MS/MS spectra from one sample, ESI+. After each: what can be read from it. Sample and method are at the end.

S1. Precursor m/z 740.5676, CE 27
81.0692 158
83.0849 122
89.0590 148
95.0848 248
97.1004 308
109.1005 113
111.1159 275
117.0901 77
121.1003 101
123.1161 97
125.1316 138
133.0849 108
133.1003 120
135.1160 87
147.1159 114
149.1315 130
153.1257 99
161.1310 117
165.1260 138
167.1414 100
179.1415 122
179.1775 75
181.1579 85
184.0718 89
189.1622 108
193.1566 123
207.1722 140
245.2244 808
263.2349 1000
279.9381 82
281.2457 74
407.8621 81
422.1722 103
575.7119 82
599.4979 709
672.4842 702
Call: Formula candidates: C42H78NO9+ 0.80. Top candidate: [M+H]+ of C42H77NO9. Assuming C42H78NO9+: assigned ions: 599.4979 C39H67O4+, 281.2457 C18H33O2+, 263.2349 C18H31O+, 245.2244 C18H29+, 207.1722 C14H23O+, 193.1566 C13H21O+, 189.1622 C14H21+, 181.1579 C12H21O+, 179.1775 C13H23+, 179.1415 C12H19O+, 167.1414 C11H19O+, 165.1260 C11H17O+, 161.1310 C12H17+, 153.1257 C10H17O+, 149.1315 C11H17+, 147.1159 C11H15+, 135.1160 C10H15+, 133.1003 C10H13+, 125.1316 C9H17+, 123.1161 C9H15+, 121.1003 C9H13+, 117.0901 C6H13O2+, 111.1159 C8H15+, 109.1005 C8H13+, 97.1004 C7H13+, 95.0848 C7H11+, 83.0849 C6H11+, 81.0692 C6H9+. Retention 8.6 min.

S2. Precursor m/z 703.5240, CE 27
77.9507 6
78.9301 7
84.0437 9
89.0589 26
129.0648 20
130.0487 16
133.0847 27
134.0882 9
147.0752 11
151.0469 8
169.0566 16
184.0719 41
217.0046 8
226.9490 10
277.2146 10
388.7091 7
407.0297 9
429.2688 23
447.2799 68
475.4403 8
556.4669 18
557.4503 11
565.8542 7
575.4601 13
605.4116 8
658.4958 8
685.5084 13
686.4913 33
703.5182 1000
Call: Mass differences fit H2O to 685.5084. By mass alone: 147.0752 C5H11N2O3+, 133.0847 C6H13O3+, 130.0487 C5H8NO3+, 129.0648 C5H9N2O2+, 89.0589 C4H9O2+, 84.0437 C4H6NO+. Commonly read as 133.0847 (polyethylene glycol unit), 89.0589 (polyethylene glycol unit), though other structures fit. Retention 8.5 min.

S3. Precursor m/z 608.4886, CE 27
81.0695 441 C6H9+
93.0692 175 C7H9+
95.0850 607 C7H11+
97.1006 221 C7H13+
99.0796 148 C6H11O+
107.0848 210 C8H11+
109.1005 323 C8H13+
119.0845 210 C9H11+
121.1003 213 C9H13+
123.1160 227 C9H15+
125.0954 280 C8H13O+
133.1003 243 C10H13+
135.1159 234 C10H15+
137.0949 163 C9H13O+
137.1312 185 C10H17+
139.1107 158 C9H15O+
147.1160 215 C11H15+
149.1313 205 C11H17+
151.1107 237 C10H15O+
161.1313 207 C12H17+
163.1104 213 C11H15O+
164.9194 591
173.1310 163 C13H17+
177.1257 223 C12H17O+
189.1106 212 C9H17O4+
195.1364 199 C12H19O2+
261.2192 133 C18H29O+
273.1832 176 C18H25O2+
275.1985 604 C18H27O2+
277.2142 455 C18H29O2+
279.2295 631 C18H31O2+
291.1933 386 C18H27O3+
293.2090 1000 C18H29O3+
295.2245 168 C18H31O3+
311.2194 138 C18H31O4+
590.5453 134
Call: Ion formula probably C34H67NNaO6+. Another ion of the same compound would help confirm this. Retention 8.6 min.

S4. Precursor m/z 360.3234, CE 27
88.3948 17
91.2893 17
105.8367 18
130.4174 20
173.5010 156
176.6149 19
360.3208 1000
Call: Ion formula C22H43NNaO+; adduct and structure open. Another ion of the same compound would help confirm this. Retention 8.6 min.

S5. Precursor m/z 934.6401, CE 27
75.0377 10
83.0487 11
149.0587 17
163.1107 18
219.1728 73 C15H23O+
259.1673 12
267.1209 15
415.1721 1000 C23H27O7+
471.2344 823 C27H35O7+
527.2967 945 C31H43O7+
563.2237 440
581.2343 331 C32H37O10+
583.3589 145 C35H51O7+
619.2860 318
637.2964 142 C36H45O10+
639.4213 102 C39H59O7+
675.3483 304
693.3587 39
731.4107 277
787.4731 41
843.5344 21
899.5984 12
Call: Tentatively CC(C)(C)c1cc(CCC(=O)OCC(CO)(COC(=O)CCc2cc(C(C)(C)C)c(O)c(C(C)(C)C)c2)COC(=O)CCc2cc(C(C)(C)C)c(O)c(C(C)(C)C)c2)cc(C(C)(C)C)c1O (C56H84O10, [M+NH4]+). Retention 8.6 min.
Possible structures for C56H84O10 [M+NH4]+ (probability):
  CC(C)(C)c1cc(CCC(=O)OCC(CO)(COC(=O)CCc2cc(C(C)(C)C)c(O)c(C(C)(C)C)c2)COC(=O)CCc2cc(C(C)(C)C)c(O)c(C(C)(C)C)c2)cc(C(C)(C)C)c1O 0.70
  something else 0.30

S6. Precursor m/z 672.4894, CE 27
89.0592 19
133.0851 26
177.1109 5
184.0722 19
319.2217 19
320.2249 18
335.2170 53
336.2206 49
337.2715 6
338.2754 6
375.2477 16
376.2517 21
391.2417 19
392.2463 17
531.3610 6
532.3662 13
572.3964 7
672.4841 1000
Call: By mass alone: 133.0851 C6H13O3+, 89.0592 C4H9O2+. Commonly read as 133.0851 (polyethylene glycol unit), 89.0592 (polyethylene glycol unit), though other structures fit. Retention 8.6 min.

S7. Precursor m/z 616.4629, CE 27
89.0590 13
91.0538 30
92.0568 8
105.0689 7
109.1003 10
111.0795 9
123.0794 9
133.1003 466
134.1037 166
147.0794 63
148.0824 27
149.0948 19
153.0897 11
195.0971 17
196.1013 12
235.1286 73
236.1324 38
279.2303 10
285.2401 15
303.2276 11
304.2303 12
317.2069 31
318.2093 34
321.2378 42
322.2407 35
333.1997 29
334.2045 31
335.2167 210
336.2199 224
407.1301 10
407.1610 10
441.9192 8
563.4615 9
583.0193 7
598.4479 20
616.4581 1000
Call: C36H64NaO6+; most likely C36H64O6 as [M+Na]+. No structure assigned. Likely class: Fatty Acyls. The selected precursor is its M+1 isotope peak. Retention 8.6 min.

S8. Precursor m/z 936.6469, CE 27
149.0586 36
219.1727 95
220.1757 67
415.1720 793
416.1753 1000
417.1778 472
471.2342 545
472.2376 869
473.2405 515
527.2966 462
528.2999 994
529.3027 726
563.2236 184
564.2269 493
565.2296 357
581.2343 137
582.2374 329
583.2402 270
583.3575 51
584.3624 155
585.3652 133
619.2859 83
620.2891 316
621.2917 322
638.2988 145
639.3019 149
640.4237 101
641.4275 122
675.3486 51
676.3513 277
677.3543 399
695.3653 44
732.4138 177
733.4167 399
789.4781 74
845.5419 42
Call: Ion formula probably C56H88NO10+. The selected precursor is its M+2 isotope peak. Retention 8.6 min.

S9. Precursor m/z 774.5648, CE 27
86.0959 25
124.9990 11
184.0719 1000 C5H15NO4P+
185.0754 18
756.5480 38
Call: C42H81NO9P+; most likely C42H80NO9P as [M+H]+. No structure assigned. Likely class: Glycerophospholipids. Retention 8.7 min.

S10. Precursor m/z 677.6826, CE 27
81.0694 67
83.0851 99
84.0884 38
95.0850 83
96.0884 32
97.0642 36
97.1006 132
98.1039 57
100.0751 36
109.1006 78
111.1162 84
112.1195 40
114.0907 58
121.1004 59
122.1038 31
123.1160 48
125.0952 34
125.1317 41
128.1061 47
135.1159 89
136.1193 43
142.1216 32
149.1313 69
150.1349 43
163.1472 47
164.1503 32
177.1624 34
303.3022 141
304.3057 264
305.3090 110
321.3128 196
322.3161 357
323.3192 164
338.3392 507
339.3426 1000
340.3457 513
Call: Ion formula probably C44H87N2O2+. The selected precursor is its M+2 isotope peak. Retention 8.6 min.

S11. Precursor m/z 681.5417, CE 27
81.0692 46 C6H9+
83.0598 103 C4H7N2+
84.0439 170 C4H6NO+
95.0849 70 C7H11+
101.0703 146 C4H9N2O+
102.0543 91 C4H8NO2+
121.1001 51 C9H13+
129.0650 925 C5H9N2O2+
130.0490 727 C5H8NO3+
135.1160 68 C10H15+
147.0753 1000 C5H11N2O3+
149.1314 84 C11H17+
161.1312 37
163.1469 109 C12H19+
173.1313 57 C13H17+
177.1624 50 C13H21+
233.2243 41 C17H29+
243.2089 243 C18H27+
261.2192 509 C18H29O+
278.2455 46 C18H32NO+
279.2297 433 C18H31O2+
296.2560 150 C18H34NO2+
327.2292 48 C22H31O2+
344.2555 88 C22H34NO2+
357.1984 49
362.2672 48 C22H36NO3+
372.2502 48 C23H34NO3+
380.2759 55 C22H38NO4+
389.2769 62
390.2610 141
407.2871 199 C23H39N2O4+
408.2704 57
425.2975 53 C23H41N2O5+
552.3271 71
608.3896 40
663.5255 83 C39H71N2O6+ loss of H2O
Call: Ion formula probably C39H73N2O7+. Retention 8.6 min.

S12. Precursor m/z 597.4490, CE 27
75.8997 15
95.0849 18
130.0488 22
135.0310 16
137.1311 16
147.0748 19
148.8243 30
148.8327 38
148.8408 66
148.8501 45
148.8581 39
148.8663 24
148.8823 17
164.9193 308
175.1076 24 C10H16NaO+
195.0970 19
200.8954 16
208.1048 19
219.1335 17
233.1018 18
237.7427 15
253.9737 17
279.2293 94 C18H31O2+
301.2110 140 C18H30NaO2+
317.2061 434 C18H30NaO3+
318.2132 27
319.2218 506 C18H32NaO3+
348.8346 16
352.1048 21
498.6531 17
579.4352 60 C36H60NaO4+ loss of H2O
597.4448 1000 C36H62NaO5+ (precursor)
Call: Ion formula probably C36H62NaO5+. Another ion of the same compound would help confirm this. Retention 8.6 min.

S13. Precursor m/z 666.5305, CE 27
81.0694 373 C6H9+
93.0694 185 C7H9+
95.0850 494 C7H11+
97.1007 118 C7H13+
99.0799 131 C6H11O+
107.0849 196 C8H11+
109.1005 397 C8H13+
119.0848 118 C9H11+
121.1004 223 C9H13+
123.1161 195 C9H15+
125.0952 114 C8H13O+
133.1003 153 C10H13+
135.1160 334 C10H15+
137.1316 154 C10H17+
147.1158 204 C11H15+
149.1315 266 C11H17+
161.1314 143 C12H17+
163.1470 189 C12H19+
173.1162 135 C9H17O3+
173.1311 144 C13H17+
189.1108 149 C9H17O4+
227.1261 295 C12H19O4+
229.1417 300 C12H21O4+
243.2088 277 C18H27+
261.2194 476 C18H29O+
269.1727 130 C15H25O4+
277.2143 259 C18H29O2+
279.2297 587 C18H31O2+
335.2555 312 C21H35O3+
337.2711 772 C21H37O3+
351.2504 173 C21H35O4+
353.2660 1000 C21H37O4+
491.3695 321 C30H51O5+
531.4006 654
613.4784 200 C39H65O5+ loss of 2 H2O + NH3
631.4876 234 C39H67O6+ loss of H2O + NH3
Call: Ion formula probably C39H72NO7+. Retention 8.6 min.

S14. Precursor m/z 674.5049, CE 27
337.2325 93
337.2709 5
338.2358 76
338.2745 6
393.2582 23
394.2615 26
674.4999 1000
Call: Ion formula probably C39H70NaO7+. Retention 8.6 min.

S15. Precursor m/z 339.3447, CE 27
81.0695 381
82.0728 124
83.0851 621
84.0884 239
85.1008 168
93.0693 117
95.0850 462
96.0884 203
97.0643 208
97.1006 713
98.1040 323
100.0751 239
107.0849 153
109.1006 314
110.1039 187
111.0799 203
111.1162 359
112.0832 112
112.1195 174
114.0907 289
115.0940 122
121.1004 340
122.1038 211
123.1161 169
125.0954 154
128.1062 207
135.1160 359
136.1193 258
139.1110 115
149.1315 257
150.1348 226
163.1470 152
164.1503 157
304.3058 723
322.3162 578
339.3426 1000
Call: Ion formula C22H44NO+; adduct and structure open. The selected precursor is its M+1 isotope peak. Retention 8.6 min.

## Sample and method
Organism or sample type: Helicoverpa armigera
MS platform: Thermo Fusion Tribrid Orbitrap
Treatment: artificial diet (control)
Medium: artificial diet
Material: whole larvae
Method: positive mode
Time: early response (0.5-6 h)
Sample metadata: sample source: Early
Data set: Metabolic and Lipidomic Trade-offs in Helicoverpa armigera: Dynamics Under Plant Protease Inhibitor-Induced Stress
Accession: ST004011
